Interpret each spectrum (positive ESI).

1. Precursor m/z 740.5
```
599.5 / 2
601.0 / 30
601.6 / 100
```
A weak lead: PE 34:1, C39H76NO8P, [M+Na]+. This ion alone may not settle the call. Elutes at 5078 s. CE 35.

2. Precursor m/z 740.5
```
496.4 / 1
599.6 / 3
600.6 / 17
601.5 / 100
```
A weak lead: PE 34:1, C39H76NO8P, [M+Na]+. This ion alone may not settle the call. Elutes at 5074 s. CE 35.

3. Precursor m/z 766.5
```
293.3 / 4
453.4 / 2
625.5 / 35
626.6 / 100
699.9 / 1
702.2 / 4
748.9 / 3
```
Best ion formula, uncertain: C43H77NO8P+. A better scan would help confirm this. Elutes at 5092 s. CE 35.

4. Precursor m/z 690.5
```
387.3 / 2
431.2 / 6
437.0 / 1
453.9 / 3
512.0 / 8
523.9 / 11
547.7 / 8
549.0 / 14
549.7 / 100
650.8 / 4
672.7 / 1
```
Likely inorganic or metal-containing ion. Elutes at 5075 s. CE 35.

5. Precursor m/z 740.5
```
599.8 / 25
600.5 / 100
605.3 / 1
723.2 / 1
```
A weak lead: PE 34:1, C39H76NO8P, [M+Na]+. This ion alone may not settle the call. Elutes at 5079 s. CE 35.

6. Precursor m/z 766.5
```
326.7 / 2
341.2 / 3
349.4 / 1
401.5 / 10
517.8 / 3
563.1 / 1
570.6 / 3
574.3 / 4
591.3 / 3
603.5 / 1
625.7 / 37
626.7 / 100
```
Best ion formula, uncertain: C43H77NO8P+. A better scan would help confirm this. Elutes at 5094 s. CE 35.

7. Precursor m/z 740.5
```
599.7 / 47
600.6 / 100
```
Best ion formula, uncertain: C39H76NNaO8P+. This ion alone may not settle the call. Elutes at 5076 s. CE 35.

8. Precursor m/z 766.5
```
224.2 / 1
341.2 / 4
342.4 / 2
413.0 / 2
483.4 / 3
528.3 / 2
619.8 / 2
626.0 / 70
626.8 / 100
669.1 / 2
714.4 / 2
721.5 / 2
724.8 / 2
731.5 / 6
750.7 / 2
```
Best ion formula, uncertain: C43H77NO8P+. A better scan would help confirm this. Elutes at 5089 s. CE 35.

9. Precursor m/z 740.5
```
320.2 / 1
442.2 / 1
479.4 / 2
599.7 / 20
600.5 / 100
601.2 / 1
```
A weak lead: PE 34:1, C39H76NO8P, [M+Na]+. This ion alone may not settle the call. Elutes at 5078 s. CE 35.

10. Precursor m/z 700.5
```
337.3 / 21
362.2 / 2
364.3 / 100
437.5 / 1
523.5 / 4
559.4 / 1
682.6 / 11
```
Best ion formula, uncertain: C39H75NO7P+. This ion alone may not settle the call. Elutes at 5072 s. CE 35.

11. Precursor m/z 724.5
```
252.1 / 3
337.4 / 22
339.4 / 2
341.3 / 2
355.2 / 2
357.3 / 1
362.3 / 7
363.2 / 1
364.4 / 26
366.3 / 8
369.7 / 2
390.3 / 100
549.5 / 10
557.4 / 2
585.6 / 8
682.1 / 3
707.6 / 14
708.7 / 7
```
Best ion formula, uncertain: C41H75NO7P+. Likely class: Glycerophospholipids. A better scan would help confirm this. Elutes at 5092 s. CE 35.

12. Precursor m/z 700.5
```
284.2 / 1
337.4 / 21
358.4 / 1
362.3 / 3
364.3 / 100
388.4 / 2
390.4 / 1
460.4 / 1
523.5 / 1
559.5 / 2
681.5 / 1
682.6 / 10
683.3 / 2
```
Best ion formula, uncertain: C39H75NO7P+. This ion alone may not settle the call. Elutes at 5076 s. CE 35.

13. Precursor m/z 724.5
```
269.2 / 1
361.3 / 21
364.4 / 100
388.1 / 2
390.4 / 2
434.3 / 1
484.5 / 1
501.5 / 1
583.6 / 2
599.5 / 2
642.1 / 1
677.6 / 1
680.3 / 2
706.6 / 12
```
Best ion formula, uncertain: C41H75NO7P+. A better scan would help confirm this. Elutes at 5093 s. CE 35.

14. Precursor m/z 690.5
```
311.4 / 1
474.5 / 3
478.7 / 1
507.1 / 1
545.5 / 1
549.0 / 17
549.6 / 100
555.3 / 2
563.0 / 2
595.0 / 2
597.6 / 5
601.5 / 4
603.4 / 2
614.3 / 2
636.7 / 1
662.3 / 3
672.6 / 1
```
Likely inorganic or metal-containing ion. The spectrum may be mixed. Elutes at 5082 s. CE 35.

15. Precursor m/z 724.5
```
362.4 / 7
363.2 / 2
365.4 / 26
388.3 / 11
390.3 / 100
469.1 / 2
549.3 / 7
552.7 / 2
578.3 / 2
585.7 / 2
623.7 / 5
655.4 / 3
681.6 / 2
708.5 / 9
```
Best ion formula, uncertain: C41H75NO7P+. Likely class: Glycerophospholipids. A better scan would help confirm this. Elutes at 5094 s. CE 35.

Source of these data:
Listed for the study as a whole: food metagenome, blank sample
Acquired on: LTQ-FT (Thermo Fisher Scientific)
Run details: food: Cheeses (processed); organism: food metagenome
Data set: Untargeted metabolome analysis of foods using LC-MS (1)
